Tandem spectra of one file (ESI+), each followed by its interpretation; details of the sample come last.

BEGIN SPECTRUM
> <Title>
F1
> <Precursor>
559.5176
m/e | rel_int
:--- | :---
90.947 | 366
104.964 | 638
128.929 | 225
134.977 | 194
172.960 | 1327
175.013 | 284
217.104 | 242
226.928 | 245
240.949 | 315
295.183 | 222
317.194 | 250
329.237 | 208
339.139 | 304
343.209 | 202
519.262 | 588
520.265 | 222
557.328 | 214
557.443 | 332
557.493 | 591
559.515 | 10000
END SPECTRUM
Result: Reads as inorganic or metal-containing ion. A better scan would help confirm this. Observed at 8.1 min.

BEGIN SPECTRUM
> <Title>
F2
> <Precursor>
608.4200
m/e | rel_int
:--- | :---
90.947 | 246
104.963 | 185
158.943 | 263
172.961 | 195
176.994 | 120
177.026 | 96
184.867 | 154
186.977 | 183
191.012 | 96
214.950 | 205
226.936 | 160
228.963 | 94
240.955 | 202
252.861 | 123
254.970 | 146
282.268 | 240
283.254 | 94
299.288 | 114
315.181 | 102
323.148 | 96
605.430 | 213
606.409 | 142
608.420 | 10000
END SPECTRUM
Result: Tentative composition C31H64NO6P2+. A better scan would help confirm this. Observed at 7.9 min.

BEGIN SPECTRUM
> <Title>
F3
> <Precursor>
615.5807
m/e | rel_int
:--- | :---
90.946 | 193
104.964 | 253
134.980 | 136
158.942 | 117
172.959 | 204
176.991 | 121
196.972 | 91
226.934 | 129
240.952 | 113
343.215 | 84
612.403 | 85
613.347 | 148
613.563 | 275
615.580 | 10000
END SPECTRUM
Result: Reads as inorganic or metal-containing ion. Observed at 8.9 min.

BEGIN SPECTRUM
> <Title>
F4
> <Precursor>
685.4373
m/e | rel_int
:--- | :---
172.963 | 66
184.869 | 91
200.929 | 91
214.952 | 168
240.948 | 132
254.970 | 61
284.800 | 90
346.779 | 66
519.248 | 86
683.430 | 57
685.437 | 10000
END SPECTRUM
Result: Tentative composition C37H67O7P2+. A better scan would help confirm this. Observed at 7.1 min.

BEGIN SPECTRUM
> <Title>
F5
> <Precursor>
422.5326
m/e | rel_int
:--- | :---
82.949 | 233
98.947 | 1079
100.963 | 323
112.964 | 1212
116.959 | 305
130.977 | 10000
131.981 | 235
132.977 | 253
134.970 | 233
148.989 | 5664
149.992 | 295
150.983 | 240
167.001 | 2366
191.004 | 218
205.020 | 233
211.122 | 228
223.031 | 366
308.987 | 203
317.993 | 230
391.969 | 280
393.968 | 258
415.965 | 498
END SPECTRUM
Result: Reads as inorganic or metal-containing ion. Observed at 4.3 min.

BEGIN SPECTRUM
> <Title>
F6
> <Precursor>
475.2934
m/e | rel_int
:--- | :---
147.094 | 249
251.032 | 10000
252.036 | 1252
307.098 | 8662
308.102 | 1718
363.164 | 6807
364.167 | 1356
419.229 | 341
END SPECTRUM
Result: Tentative composition C26H35N8O+. Another ion of the same compound would help confirm this. Some main peaks are unassigned, so the spectrum may be mixed. Observed at 5.7 min.

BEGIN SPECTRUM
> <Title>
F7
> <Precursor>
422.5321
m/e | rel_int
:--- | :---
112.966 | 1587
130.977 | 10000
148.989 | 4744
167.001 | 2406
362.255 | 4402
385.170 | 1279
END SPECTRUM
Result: Reads as inorganic or metal-containing ion. A better scan would help confirm this. Observed at 5.4 min.

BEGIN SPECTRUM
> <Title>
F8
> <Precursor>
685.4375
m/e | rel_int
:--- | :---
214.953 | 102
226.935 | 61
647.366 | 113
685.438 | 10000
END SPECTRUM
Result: Ion formula C42H63NaO4P+; adduct and structure open. Another ion of the same compound would help confirm this. Observed at 7.6 min.

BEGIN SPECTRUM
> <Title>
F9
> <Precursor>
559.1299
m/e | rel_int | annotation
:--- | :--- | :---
128.926 | 59 | 
149.022 | 53 | 
184.871 | 51 | 
209.015 | 58 | 
214.956 | 57 | C8H4ClO3S+
223.046 | 139 | 
224.048 | 107 | 
225.038 | 177 | C9H6N4NaO2+
226.031 | 145 | 
227.024 | 85 | 
228.970 | 51 | 
268.980 | 67 | C13H7ClNaOS+
283.033 | 68 | 
284.998 | 70 | 
285.997 | 105 | 
286.998 | 134 | 
299.053 | 98 | 
300.055 | 134 | 
301.047 | 262 | 
301.200 | 306 | 
302.047 | 83 | 
355.063 | 80 | 
356.061 | 94 | 
357.059 | 147 | C22H13O3S+
358.057 | 90 | 
373.079 | 55 | 
559.130 | 10000 | precursor
END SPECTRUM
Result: Tentative composition C26H25ClN6NaO3S+. A better scan would help confirm this. Observed at 6.2 min.
Structure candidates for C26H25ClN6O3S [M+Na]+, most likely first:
N#CCCN(C1CCCC1)S(=O)(=O)c1ccc(Nc2ncc3c(n2)-c2ccc(Cl)cc2NC(=O)C3)cc1 (8%)
[C-]#[N+]CCN(C1CCCC1)S(=O)(=O)c1ccc(Nc2ncc3c(n2)-c2ccc(Cl)cc2NC(=O)C3)cc1 (3%)
other (89%)

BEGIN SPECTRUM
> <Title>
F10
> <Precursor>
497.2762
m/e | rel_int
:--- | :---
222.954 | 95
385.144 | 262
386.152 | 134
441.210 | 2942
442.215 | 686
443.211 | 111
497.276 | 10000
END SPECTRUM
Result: Tentative composition C26H34N8NaO+. A better scan would help confirm this. Observed at 5.7 min.

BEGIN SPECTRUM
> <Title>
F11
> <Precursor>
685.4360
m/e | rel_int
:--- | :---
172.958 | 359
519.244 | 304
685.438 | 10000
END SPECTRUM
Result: Tentative composition C42H63NaO4P+. A better scan would help confirm this. Observed at 6.5 min.

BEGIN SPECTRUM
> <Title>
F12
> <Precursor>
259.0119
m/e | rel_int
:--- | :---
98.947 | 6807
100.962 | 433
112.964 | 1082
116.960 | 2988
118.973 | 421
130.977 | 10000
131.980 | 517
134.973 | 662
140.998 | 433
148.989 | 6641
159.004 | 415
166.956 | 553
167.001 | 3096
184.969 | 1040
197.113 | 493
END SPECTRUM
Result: Reads as inorganic or metal-containing ion. A better scan would help confirm this. Observed at 4.0 min.

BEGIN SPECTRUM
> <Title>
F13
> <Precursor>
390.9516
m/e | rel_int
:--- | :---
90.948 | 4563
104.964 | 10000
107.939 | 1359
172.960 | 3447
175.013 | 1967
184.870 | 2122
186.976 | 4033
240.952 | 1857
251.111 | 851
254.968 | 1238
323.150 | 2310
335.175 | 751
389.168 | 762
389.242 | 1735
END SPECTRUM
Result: Reads as inorganic or metal-containing ion. Observed at 9.1 min.

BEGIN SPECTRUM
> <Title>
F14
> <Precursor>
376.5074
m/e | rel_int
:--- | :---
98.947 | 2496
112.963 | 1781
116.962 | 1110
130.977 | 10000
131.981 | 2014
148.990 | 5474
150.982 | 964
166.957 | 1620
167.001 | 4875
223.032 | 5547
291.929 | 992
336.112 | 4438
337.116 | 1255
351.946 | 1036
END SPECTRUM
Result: Reads as inorganic or metal-containing ion. A better scan would help confirm this. Observed at 4.4 min.

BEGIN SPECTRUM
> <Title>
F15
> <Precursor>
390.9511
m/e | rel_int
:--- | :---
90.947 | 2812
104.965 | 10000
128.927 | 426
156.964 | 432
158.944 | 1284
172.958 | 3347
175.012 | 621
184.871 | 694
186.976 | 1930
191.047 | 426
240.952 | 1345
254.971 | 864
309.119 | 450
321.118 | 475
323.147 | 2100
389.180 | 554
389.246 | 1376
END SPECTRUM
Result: Reads as inorganic or metal-containing ion. Observed at 8.1 min.

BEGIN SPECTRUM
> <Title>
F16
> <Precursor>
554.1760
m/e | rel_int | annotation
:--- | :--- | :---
73.014 | 1362 | 
167.036 | 676 | 
207.014 | 748 | 
223.048 | 8438 | 
224.046 | 1547 | 
225.027 | 5566 | 
226.029 | 1707 | 
227.006 | 543 | 
227.027 | 635 | 
266.986 | 2986 | 
267.985 | 804 | 
281.040 | 1896 | C14H14ClO2S+
284.998 | 4390 | 
285.999 | 1982 | 
286.996 | 640 | 
297.073 | 717 | 
299.050 | 7915 | C14H16ClO3S+
300.050 | 2346 | 
301.051 | 1266 | 
301.205 | 753 | 
355.061 | 10000 | C15H11N6O3S+
356.064 | 3904 | 
357.065 | 1742 | 
371.093 | 1014 | 
372.088 | 728 | 
373.079 | 574 | 
551.632 | 1418 | 
552.628 | 589 | 
END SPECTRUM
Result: Tentative composition C26H29ClN7O3S+. Another ion of the same compound would help confirm this. Observed at 6.2 min.

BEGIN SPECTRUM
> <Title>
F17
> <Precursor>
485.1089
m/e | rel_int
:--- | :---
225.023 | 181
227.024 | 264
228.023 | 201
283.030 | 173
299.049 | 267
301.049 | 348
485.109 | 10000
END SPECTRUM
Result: Reads as siloxane background ion. A better scan would help confirm this. Observed at 5.8 min.

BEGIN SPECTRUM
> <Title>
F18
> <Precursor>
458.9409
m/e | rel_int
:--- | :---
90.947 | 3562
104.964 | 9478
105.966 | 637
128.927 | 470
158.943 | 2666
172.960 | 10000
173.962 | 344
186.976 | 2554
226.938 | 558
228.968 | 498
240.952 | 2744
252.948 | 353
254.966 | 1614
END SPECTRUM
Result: Reads as inorganic or metal-containing ion. Observed at 9.4 min.

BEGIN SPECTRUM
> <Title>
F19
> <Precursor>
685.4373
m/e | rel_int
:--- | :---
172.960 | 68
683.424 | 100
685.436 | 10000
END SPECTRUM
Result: Ion formula C42H63NaO4P+; adduct and structure open. Another ion of the same compound would help confirm this. Observed at 8.2 min.

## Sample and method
Acquired on: impact HD
Preparation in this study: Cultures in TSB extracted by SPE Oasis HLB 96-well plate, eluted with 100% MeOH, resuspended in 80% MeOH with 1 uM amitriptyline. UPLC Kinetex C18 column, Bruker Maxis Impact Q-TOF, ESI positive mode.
Run type: pooled QC
Study: Human Skin Microbiome Isolates
